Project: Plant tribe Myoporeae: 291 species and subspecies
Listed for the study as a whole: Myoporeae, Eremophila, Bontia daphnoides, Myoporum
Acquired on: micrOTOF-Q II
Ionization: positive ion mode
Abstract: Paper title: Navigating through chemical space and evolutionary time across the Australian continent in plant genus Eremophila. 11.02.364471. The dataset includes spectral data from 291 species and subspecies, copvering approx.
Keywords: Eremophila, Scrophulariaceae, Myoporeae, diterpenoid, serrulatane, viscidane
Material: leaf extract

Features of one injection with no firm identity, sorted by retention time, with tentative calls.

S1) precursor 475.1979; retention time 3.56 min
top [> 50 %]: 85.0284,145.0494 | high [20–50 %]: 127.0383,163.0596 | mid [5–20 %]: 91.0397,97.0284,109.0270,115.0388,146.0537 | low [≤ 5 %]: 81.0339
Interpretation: Tentatively amygdalin, N#CC(OC1OC(COC2OC(CO)C(O)C(O)C2O)C(O)C(O)C1O)c1ccccc1 or a related isomer (C20H27NO11, [M+NH4]+). Likely class: Organooxygen compounds. (p = 0.57).
Assigned peaks: 81.0339 C5H5O+; 85.0284 C4H5O2+; 91.0397 C3H7O3+; 97.0284 C5H5O2+; 109.0270 C6H5O2+; 115.0388 C5H7O3+; 127.0383 C6H7O3+; 145.0494 C6H9O4+; 163.0596 C6H11O5+
Candidates for C20H27NO11 [M+NH4]+, with the chance of each: 0.57 amygdalin, N#CC(OC1OC(COC2OC(CO)C(O)C(O)C2O)C(O)C(O)C1O)c1ccccc1; 0.08 Eucalyptosin A, N#CC(OC1OC(CO)C(O)C(O)C1OC1OC(CO)C(O)C(O)C1O)c1ccccc1; 0.04 N#CC(OC1OC(CO)C(OC2OC(CO)C(O)C(O)C2O)C(O)C1O)c1ccccc1; 0.31 none of these

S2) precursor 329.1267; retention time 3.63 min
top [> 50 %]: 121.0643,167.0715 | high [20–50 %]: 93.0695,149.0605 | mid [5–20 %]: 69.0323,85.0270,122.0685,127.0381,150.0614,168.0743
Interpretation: C15H21O8+; most likely C15H20O8 as [M+H]+. No structure assigned. (p = 0.71).
Assigned peaks: 69.0323 C4H5O+; 85.0270 C4H5O2+; 93.0695 C7H9+; 121.0643 C8H9O+; 127.0381 C6H7O3+; 149.0605 C9H9O2+ (loss of C6H12O6); 167.0715 C9H11O3+ (loss of C6H10O5)

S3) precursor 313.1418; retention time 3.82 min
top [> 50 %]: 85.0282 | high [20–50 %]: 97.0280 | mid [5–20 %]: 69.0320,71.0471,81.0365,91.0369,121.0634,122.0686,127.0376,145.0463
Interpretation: Tentatively Prulaurasin, N#CC(OC1OC(CO)C(O)C(O)C1O)c1ccccc1 or a related isomer (C14H17NO6, [M+NH4]+). Likely class: Organooxygen compounds. This scan alone may not settle the call. (p = 0.55).
Assigned peaks: 69.0320 C4H5O+; 85.0282 C4H5O2+; 97.0280 C5H5O2+; 121.0634 C8H9O+ (loss of C6H12N2O5); 127.0376 C6H7O3+ (loss of C8H14N2O3)
Candidates for C14H17NO6 [M+NH4]+, with the chance of each: 0.55 Prulaurasin, N#CC(OC1OC(CO)C(O)C(O)C1O)c1ccccc1; 0.05 [C-]#[N+]C(OC1OC(CO)C(O)C(O)C1O)c1ccccc1; 0.40 none of these

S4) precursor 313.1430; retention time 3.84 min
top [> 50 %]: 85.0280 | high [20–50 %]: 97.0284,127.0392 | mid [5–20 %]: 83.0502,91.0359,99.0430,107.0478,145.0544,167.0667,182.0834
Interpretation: Tentatively Prulaurasin, N#CC(OC1OC(CO)C(O)C(O)C1O)c1ccccc1 or a related isomer (C14H17NO6, [M+NH4]+). Likely class: Organooxygen compounds. This scan alone may not settle the call. (p = 0.55).
Assigned peaks: 83.0502 C5H7O+; 85.0280 C4H5O2+; 97.0284 C5H5O2+; 99.0430 C5H7O2+; 107.0478 C7H7O+; 127.0392 C6H7O3+ (loss of C8H14N2O3); 167.0667 C4H11N2O5+ (loss of C10H10O)
Candidates for C14H17NO6 [M+NH4]+, with the chance of each: 0.55 Prulaurasin, N#CC(OC1OC(CO)C(O)C(O)C1O)c1ccccc1; 0.05 [C-]#[N+]C(OC1OC(CO)C(O)C(O)C1O)c1ccccc1; 0.40 none of these

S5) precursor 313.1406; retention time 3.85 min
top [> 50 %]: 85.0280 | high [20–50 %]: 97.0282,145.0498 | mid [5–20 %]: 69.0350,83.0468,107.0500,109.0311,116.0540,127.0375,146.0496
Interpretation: Tentatively Prulaurasin, N#CC(OC1OC(CO)C(O)C(O)C1O)c1ccccc1 or a related isomer (C14H17NO6, [M+NH4]+). Likely class: Organooxygen compounds. (p = 0.56).
Assigned peaks: 85.0280 C4H5O2+; 97.0282 C5H5O2+; 107.0500 C7H7O+; 127.0375 C6H7O3+ (loss of C8H14N2O3); 145.0498 C6H9O4+ (loss of C8H12N2O2)
Candidates for C14H17NO6 [M+NH4]+, with the chance of each: 0.56 Prulaurasin, N#CC(OC1OC(CO)C(O)C(O)C1O)c1ccccc1; 0.06 [C-]#[N+]C(OC1OC(CO)C(O)C(O)C1O)c1ccccc1; 0.38 none of these

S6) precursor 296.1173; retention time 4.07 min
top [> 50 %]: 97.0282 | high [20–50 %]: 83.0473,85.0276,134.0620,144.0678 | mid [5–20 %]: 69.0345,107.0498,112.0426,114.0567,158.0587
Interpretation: [M+H]+ of C14H17NO6; probably Prulaurasin, N#CC(OC1OC(CO)C(O)C(O)C1O)c1ccccc1 or a near isomer. This scan alone may not settle the call. (p = 0.74).
Assigned peaks: 69.0345 C4H5O+; 85.0276 C4H5O2+; 97.0282 C5H5O2+ (loss of C9H13NO4); 107.0498 C7H7O+ (loss of C7H11NO5); 158.0587 C10H8NO+ (loss of C4H10O5)
Candidates for C14H17NO6 [M+H]+, with the chance of each: 0.74 Prulaurasin, N#CC(OC1OC(CO)C(O)C(O)C1O)c1ccccc1; 0.07 N#CC(OC1C(CO)OC(O)C(O)C1O)c1ccccc1; 0.04 [C-]#[N+]C(OC1OC(CO)C(O)C(O)C1O)c1ccccc1; 0.15 none of these

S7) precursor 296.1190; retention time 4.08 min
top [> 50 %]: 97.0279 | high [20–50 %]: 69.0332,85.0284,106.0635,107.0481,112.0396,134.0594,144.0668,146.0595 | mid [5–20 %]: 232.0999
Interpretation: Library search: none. Formula: undetermined. Precursor loses CH2O2 + H2O to 232.0999. Low-mass fragments fit 112.0396 C5H6NO2+, 85.0284 C4H5O2+.

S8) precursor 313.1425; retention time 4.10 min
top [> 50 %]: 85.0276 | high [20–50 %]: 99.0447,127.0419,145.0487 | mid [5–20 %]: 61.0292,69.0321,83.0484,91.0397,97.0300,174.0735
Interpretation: Tentatively Prulaurasin, N#CC(OC1OC(CO)C(O)C(O)C1O)c1ccccc1 or a related isomer (C14H17NO6, [M+NH4]+). Likely class: Organooxygen compounds. This scan alone may not settle the call. (p = 0.55).
Assigned peaks: 61.0292 C2H5O2+; 69.0321 C4H5O+; 83.0484 C5H7O+; 85.0276 C4H5O2+; 91.0397 C3H7O3+; 99.0447 C5H7O2+; 145.0487 C6H9O4+ (loss of C8H12N2O2)
Candidates for C14H17NO6 [M+NH4]+, with the chance of each: 0.55 Prulaurasin, N#CC(OC1OC(CO)C(O)C(O)C1O)c1ccccc1; 0.05 [C-]#[N+]C(OC1OC(CO)C(O)C(O)C1O)c1ccccc1; 0.40 none of these

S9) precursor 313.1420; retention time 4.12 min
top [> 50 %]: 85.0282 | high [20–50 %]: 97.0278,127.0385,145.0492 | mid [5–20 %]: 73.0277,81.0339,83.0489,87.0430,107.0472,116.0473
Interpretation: Tentatively Prulaurasin, N#CC(OC1OC(CO)C(O)C(O)C1O)c1ccccc1 or a related isomer (C14H17NO6, [M+NH4]+). Likely class: Organooxygen compounds. (p = 0.56).
Assigned peaks: 73.0277 C3H5O2+; 81.0339 C5H5O+; 83.0489 C5H7O+; 85.0282 C4H5O2+; 87.0430 C4H7O2+; 97.0278 C5H5O2+; 127.0385 C6H7O3+ (loss of C8H14N2O3); 145.0492 C6H9O4+ (loss of C8H12N2O2)
Candidates for C14H17NO6 [M+NH4]+, with the chance of each: 0.56 Prulaurasin, N#CC(OC1OC(CO)C(O)C(O)C1O)c1ccccc1; 0.06 [C-]#[N+]C(OC1OC(CO)C(O)C(O)C1O)c1ccccc1; 0.38 none of these

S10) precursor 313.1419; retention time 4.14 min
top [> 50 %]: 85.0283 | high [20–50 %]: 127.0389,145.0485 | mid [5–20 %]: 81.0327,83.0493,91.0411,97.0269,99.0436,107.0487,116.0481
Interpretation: [M+NH4]+ of C14H17NO6; probably Prulaurasin, N#CC(OC1OC(CO)C(O)C(O)C1O)c1ccccc1 or a near isomer. Likely class: Organooxygen compounds. (p = 0.80).
Assigned peaks: 81.0327 C5H5O+; 83.0493 C5H7O+; 85.0283 C4H5O2+; 97.0269 C5H5O2+; 99.0436 C5H7O2+; 107.0487 C7H7O+; 116.0481 C8H6N+ (loss of C6H15NO6); 127.0389 C6H7O3+ (loss of C8H14N2O3); 145.0485 C6H9O4+ (loss of C8H12N2O2)
Candidates for C14H17NO6 [M+NH4]+, with the chance of each: 0.80 Prulaurasin, N#CC(OC1OC(CO)C(O)C(O)C1O)c1ccccc1; 0.05 [C-]#[N+]C(OC1OC(CO)C(O)C(O)C1O)c1ccccc1; 0.04 N#CCc1ccc(OC2OC(CO)C(O)C(O)C2O)cc1; 0.11 none of these

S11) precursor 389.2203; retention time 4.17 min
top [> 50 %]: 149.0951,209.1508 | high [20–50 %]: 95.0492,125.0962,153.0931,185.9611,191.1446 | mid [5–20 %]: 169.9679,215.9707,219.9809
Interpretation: C19H33O8+; most likely C19H32O8 as [M+H]+. No structure assigned. Much of the strong signal is not assigned to this ion.

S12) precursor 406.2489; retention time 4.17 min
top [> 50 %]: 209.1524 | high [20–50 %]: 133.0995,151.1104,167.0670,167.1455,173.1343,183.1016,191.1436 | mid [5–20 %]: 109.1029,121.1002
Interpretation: C19H36NO8+; most likely C19H32O8 as [M+NH4]+. No structure assigned. (p = 0.77).
Assigned peaks: 121.1002 C9H13+; 133.0995 C10H13+; 151.1104 C10H15O+; 183.1016 C10H15O3+; 191.1436 C13H19O+; 209.1524 C13H21O2+ (loss of C6H15NO6)

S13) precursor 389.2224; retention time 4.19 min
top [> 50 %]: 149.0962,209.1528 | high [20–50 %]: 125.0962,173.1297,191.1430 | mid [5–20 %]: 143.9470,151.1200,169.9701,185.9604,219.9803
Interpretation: Best ion formula, uncertain: C19H33O8+. Likely class: Fatty Acyls. (p = 0.55).
Assigned peaks: 125.0962 C8H13O+; 149.0962 C10H13O+; 191.1430 C13H19O+ (loss of C6H14O7); 209.1528 C13H21O2+ (loss of C6H12O6)
Candidates for C19H32O8 [M+H]+, with the chance of each: 0.07 icariside B5, CC1=CC(=O)CC(C)(C)C1(O)CCC(C)OC1OC(CO)C(O)C(O)C1O; 0.05 9,13-Dihydroxy-4-megastigmen-3-one 9-glucoside, CC(CCC1C(CO)=CC(=O)CC1(C)C)OC1OC(CO)C(O)C(O)C1O; 0.88 none of these

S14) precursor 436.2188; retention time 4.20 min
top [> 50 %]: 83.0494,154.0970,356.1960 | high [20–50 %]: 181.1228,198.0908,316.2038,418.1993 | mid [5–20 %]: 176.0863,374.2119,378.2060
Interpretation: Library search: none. Formula: undetermined.

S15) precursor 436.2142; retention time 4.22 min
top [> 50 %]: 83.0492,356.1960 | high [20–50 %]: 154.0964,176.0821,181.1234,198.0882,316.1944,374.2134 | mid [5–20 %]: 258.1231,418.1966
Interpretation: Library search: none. Candidate ion formulas, none certain: C18H34N3O7S+ (score 0.09, explains 90%).

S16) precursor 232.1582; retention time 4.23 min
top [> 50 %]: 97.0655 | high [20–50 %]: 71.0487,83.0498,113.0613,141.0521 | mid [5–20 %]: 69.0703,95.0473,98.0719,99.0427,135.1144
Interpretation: C11H22NO4+; most likely C11H18O4 as [M+NH4]+. No structure assigned. (p = 0.83).
Assigned peaks: 69.0703 C5H9+ (loss of C6H13NO4); 71.0487 C4H7O+ (loss of C7H15NO3); 83.0498 C5H7O+ (loss of C6H15NO3); 97.0655 C6H9O+ (loss of C5H13NO3); 99.0427 C5H7O2+ (loss of C6H15NO2)

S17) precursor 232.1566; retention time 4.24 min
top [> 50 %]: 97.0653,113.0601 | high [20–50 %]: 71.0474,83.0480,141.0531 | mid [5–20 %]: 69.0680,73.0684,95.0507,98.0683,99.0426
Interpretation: C11H22NO4+; most likely C11H18O4 as [M+NH4]+. No structure assigned. (p = 0.84).
Assigned peaks: 71.0474 C4H7O+ (loss of C7H15NO3); 83.0480 C5H7O+ (loss of C6H15NO3); 97.0653 C6H9O+ (loss of C5H13NO3); 99.0426 C5H7O2+ (loss of C6H15NO2); 113.0601 C6H9O2+ (loss of C5H13NO2)

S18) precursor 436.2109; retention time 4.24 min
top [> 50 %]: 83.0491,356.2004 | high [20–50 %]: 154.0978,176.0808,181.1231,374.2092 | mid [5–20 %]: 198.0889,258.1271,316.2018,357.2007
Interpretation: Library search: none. Formula: undetermined.

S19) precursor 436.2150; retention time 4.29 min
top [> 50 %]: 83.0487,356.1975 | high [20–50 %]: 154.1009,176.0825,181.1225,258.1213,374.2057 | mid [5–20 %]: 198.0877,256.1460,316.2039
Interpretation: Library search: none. Formula: undetermined. Precursor loses C6H12O6 to 256.1460.

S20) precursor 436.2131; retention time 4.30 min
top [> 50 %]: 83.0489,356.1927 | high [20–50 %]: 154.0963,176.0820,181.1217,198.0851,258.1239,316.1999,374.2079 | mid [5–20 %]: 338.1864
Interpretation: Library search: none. Candidate ion formulas, none certain: C21H30N3O7+ (score 0.10, explains 96%).

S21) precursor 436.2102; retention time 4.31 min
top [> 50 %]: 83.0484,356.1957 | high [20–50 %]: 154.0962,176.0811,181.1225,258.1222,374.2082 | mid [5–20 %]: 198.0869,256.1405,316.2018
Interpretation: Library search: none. Candidate ion formulas, none certain: C21H30N3O7+ (score 0.18, explains 93%).

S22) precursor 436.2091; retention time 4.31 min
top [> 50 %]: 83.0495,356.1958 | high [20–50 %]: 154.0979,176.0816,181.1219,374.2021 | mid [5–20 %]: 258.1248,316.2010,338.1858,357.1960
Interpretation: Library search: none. Candidate ion formulas, none certain: C21H30N3O7+ (score 0.45, explains 92%).

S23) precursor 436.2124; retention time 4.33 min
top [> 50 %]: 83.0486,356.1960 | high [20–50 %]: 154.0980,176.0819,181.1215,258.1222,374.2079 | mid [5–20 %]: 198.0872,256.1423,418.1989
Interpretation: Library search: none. Candidate ion formulas, none certain: C18H34N3O7S+ (score 0.24, explains 100%); C21H30N3O7+ (score 0.12, explains 93%). Precursor loses H2O to 418.1989.

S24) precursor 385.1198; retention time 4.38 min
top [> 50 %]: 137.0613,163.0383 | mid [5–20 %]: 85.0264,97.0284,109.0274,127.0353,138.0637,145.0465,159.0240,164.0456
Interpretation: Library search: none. Candidate ion formulas, none certain: C15H21N4O6S+ (score 0.14, explains 97%).

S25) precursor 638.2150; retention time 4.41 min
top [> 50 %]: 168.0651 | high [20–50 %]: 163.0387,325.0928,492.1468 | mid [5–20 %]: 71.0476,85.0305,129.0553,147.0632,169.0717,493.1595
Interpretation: C29H36NO15+; most likely C29H35NO15 as [M+H]+. No structure assigned. (p = 0.85).
Assigned peaks: 71.0476 C4H7O+; 129.0553 C6H9O3+; 163.0387 C9H7O3+; 168.0651 C8H10NO3+; 169.0717 C5H13O6+; 325.0928 C15H17O8+; 492.1468 C23H26NO11+ (loss of C6H10O4)

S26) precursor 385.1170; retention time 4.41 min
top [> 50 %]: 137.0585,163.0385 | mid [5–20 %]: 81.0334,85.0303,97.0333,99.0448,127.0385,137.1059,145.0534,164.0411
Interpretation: Best ion formula, uncertain: C17H21O10+. (p = 0.78).
Assigned peaks: 81.0334 C5H5O+; 99.0448 C5H7O2+; 127.0385 C6H7O3+; 137.0585 C8H9O2+; 163.0385 C9H7O3+

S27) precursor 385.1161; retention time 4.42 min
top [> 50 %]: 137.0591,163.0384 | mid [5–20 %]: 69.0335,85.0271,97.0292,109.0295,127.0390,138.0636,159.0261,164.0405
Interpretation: Best ion formula, uncertain: C17H21O10+. This scan alone may not settle the call. (p = 0.77).
Assigned peaks: 69.0335 C4H5O+; 85.0271 C4H5O2+; 97.0292 C5H5O2+; 109.0295 C6H5O2+; 127.0390 C6H7O3+; 137.0591 C8H9O2+; 163.0384 C9H7O3+

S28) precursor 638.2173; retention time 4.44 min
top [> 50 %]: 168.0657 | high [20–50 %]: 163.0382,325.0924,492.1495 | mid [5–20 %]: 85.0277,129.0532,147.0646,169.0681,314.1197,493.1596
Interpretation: C29H36NO15+; most likely C29H35NO15 as [M+H]+. No structure assigned. This scan alone may not settle the call. (p = 0.83).
Assigned peaks: 85.0277 C4H5O2+; 129.0532 C6H9O3+; 147.0646 C6H11O4+; 163.0382 C9H7O3+; 168.0657 C8H10NO3+; 325.0924 C15H17O8+; 492.1495 C23H26NO11+ (loss of C6H10O4)

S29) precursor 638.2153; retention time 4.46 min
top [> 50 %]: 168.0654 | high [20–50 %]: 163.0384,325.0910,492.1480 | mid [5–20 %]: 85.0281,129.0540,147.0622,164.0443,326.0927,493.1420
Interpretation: C29H36NO15+; most likely C29H35NO15 as [M+H]+. No structure assigned. (p = 0.86).
Assigned peaks: 85.0281 C4H5O2+; 129.0540 C6H9O3+; 163.0384 C9H7O3+; 168.0654 C8H10NO3+; 325.0910 C15H17O8+; 492.1480 C23H26NO11+ (loss of C6H10O4)

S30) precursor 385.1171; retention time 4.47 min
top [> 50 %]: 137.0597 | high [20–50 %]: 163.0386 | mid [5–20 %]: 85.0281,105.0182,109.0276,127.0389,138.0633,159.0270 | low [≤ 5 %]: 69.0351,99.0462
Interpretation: C17H21O10+; most likely C17H20O10 as [M+H]+. No structure assigned. Likely class: Organooxygen compounds. (p = 0.72).
Assigned peaks: 85.0281 C4H5O2+; 105.0182 C3H5O4+; 109.0276 C6H5O2+; 127.0389 C6H7O3+; 137.0597 C8H9O2+; 159.0270 C6H7O5+; 163.0386 C9H7O3+
